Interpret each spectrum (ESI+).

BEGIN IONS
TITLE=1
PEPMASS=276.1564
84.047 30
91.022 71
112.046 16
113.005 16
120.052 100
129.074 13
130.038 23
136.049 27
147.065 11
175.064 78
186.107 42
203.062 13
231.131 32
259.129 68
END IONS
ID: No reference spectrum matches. Formula: undetermined. Losses from the precursor: NH3 to 259.129. By mass alone: 147.065 C6H11O4+. Elutes at 0.7 min.

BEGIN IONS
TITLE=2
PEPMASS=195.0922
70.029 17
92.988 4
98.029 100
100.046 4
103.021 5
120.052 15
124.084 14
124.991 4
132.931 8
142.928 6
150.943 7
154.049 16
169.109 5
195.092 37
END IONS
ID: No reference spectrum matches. Formula: undetermined. Elutes at 0.8 min.

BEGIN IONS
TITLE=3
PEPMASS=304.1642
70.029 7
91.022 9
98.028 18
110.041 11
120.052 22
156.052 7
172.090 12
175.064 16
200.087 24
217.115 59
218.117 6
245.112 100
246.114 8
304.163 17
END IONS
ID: Probably not a sample metabolite as such: magnesium adduct ion, MgC14H29O3Cl+. Elutes at 0.9 min.

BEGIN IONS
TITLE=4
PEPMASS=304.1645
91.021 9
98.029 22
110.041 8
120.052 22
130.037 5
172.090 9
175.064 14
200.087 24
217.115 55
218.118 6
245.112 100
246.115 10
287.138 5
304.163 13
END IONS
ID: Probably not a sample metabolite as such: magnesium adduct ion, MgC14H29O3Cl+. Elutes at 0.9 min.

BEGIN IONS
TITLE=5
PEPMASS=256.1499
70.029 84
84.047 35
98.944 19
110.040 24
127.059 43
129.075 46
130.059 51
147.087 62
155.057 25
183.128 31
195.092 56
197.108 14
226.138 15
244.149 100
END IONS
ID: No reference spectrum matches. Formula: undetermined. Losses from the precursor: CH2O to 226.138. By mass alone: 70.029 C3H4NO+. Elutes at 1.0 min.

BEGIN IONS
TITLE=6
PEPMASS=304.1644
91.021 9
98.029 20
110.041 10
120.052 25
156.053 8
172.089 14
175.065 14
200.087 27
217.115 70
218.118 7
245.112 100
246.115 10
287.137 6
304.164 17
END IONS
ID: Probably not a sample metabolite as such: magnesium adduct ion, MgC14H29O3Cl+. Elutes at 1.0 min.

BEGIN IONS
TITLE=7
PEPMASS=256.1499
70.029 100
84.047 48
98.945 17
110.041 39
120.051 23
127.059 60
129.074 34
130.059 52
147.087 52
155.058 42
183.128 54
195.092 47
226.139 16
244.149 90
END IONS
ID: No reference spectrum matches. Formula: undetermined. Losses from the precursor: CH2O to 226.139. By mass alone: 70.029 C3H4NO+. Elutes at 1.0 min.

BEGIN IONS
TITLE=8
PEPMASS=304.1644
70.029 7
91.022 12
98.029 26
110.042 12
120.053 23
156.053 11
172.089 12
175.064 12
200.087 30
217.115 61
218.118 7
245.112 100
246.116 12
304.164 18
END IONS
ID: Probably not a sample metabolite as such: magnesium adduct ion, MgC14H29O3Cl+. Elutes at 1.0 min.

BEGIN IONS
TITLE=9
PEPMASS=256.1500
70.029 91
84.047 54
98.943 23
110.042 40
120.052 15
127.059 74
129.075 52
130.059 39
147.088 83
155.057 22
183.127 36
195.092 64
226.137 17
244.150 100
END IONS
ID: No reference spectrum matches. Formula: undetermined. By mass alone: 70.029 C3H4NO+. Elutes at 1.0 min.

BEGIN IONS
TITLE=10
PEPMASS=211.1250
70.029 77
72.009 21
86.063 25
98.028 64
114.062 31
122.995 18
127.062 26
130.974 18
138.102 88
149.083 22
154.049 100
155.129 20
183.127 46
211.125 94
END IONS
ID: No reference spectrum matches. Formula: undetermined. Elutes at 1.0 min.

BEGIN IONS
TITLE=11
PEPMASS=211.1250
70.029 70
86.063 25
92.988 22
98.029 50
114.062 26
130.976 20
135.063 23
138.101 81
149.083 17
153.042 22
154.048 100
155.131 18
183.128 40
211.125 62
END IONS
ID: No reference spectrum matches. Formula: undetermined. Elutes at 1.0 min.

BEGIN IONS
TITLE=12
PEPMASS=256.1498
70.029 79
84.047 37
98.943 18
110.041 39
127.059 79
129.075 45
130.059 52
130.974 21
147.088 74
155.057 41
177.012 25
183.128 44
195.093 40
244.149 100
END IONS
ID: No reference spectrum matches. Formula: undetermined. By mass alone: 70.029 C3H4NO+. Elutes at 1.1 min.

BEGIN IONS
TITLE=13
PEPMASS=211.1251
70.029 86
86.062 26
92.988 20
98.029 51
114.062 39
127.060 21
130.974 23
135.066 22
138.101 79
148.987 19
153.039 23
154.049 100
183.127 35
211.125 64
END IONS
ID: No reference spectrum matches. Formula: undetermined. Elutes at 1.1 min.

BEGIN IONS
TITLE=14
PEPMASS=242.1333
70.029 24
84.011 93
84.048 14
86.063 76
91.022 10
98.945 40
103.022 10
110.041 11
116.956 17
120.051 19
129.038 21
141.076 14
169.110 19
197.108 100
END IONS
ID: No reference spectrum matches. Formula: undetermined. By mass alone: 70.029 C3H4NO+. Elutes at 1.1 min.

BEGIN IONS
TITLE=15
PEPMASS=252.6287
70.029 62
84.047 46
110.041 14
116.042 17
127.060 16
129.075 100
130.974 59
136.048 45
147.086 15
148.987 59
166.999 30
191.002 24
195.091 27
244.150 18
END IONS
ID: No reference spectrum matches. Formula: undetermined. Elutes at 1.1 min.

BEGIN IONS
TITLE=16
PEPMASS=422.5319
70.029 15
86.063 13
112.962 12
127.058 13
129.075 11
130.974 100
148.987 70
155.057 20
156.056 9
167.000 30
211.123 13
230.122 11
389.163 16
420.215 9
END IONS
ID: Reads as inorganic or metal-containing ion. A better scan would help confirm this. Elutes at 1.1 min.

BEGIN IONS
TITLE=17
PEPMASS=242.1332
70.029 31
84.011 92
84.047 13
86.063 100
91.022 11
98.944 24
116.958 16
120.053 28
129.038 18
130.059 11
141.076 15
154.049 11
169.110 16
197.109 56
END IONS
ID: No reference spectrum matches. Formula: undetermined. By mass alone: 70.029 C3H4NO+. Elutes at 1.1 min.

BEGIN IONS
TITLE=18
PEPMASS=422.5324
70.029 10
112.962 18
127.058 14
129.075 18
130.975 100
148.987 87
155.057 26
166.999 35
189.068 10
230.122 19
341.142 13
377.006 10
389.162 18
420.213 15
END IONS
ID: Reads as inorganic or metal-containing ion. A better scan would help confirm this. Elutes at 1.1 min.

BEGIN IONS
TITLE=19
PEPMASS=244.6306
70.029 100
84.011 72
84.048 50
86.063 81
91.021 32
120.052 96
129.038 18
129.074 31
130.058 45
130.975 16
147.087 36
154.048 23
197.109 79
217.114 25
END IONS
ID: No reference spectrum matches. Formula: undetermined. Elutes at 1.2 min.

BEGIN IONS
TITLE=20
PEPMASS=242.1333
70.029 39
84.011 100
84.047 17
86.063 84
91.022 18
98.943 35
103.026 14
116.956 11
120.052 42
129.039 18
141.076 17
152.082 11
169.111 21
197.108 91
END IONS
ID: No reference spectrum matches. Formula: undetermined. By mass alone: 152.082 C7H10N3O+, 70.029 C3H4NO+. Elutes at 1.2 min.

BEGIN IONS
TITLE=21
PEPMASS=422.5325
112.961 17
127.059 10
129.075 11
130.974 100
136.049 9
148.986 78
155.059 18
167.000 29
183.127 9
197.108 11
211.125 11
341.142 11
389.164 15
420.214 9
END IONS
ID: Reads as inorganic or metal-containing ion. A better scan would help confirm this. Elutes at 1.2 min.

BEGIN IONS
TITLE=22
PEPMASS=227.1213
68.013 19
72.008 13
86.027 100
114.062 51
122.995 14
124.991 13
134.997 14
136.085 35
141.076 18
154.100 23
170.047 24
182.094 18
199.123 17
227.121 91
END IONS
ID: Possibly a dimer of the ion at 114.062. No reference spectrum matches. Formula: undetermined. By mass alone: 68.013 C3H2NO+. Elutes at 1.2 min.

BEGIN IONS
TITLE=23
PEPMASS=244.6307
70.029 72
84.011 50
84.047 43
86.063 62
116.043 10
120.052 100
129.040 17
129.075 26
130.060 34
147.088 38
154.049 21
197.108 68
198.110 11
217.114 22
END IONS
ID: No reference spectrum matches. Formula: undetermined. Elutes at 1.2 min.

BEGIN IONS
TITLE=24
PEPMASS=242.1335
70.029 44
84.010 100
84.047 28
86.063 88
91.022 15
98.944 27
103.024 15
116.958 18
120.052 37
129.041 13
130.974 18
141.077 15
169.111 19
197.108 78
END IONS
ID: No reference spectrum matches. Formula: undetermined. Elutes at 1.3 min.

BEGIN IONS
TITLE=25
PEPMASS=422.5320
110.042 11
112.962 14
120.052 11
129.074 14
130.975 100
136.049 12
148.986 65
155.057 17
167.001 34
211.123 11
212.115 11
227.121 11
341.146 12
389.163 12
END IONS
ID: Reads as inorganic or metal-containing ion. A better scan would help confirm this. Elutes at 1.3 min.

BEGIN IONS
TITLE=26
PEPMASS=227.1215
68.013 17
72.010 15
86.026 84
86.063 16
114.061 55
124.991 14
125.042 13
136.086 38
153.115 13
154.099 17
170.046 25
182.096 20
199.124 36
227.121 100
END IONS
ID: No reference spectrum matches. Formula: undetermined. By mass alone: 68.013 C3H2NO+. Elutes at 1.3 min.

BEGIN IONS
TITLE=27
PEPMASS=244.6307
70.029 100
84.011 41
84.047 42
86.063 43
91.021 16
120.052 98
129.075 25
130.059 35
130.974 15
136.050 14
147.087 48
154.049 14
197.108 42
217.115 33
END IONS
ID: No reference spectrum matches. Formula: undetermined. Elutes at 1.3 min.

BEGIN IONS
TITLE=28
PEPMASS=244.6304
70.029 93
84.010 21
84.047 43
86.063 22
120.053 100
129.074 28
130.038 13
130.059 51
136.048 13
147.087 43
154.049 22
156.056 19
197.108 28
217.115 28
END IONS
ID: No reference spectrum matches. Formula: undetermined. Elutes at 1.3 min.

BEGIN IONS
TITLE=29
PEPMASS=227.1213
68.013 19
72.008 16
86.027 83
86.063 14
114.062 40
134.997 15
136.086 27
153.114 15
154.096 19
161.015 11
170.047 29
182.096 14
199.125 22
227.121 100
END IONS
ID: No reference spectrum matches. Formula: undetermined. By mass alone: 153.114 C7H13N4+, 68.013 C3H2NO+. Elutes at 1.3 min.

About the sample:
Study organism: Skin microbe isolates
Instrument: impact HD
Sample metadata: material: culture extract of skin isolate; extract: SPE HLB, 100% MeOH elution; medium: TSB; setting: human skin isolate
Dataset: Human Skin Microbiome Isolates
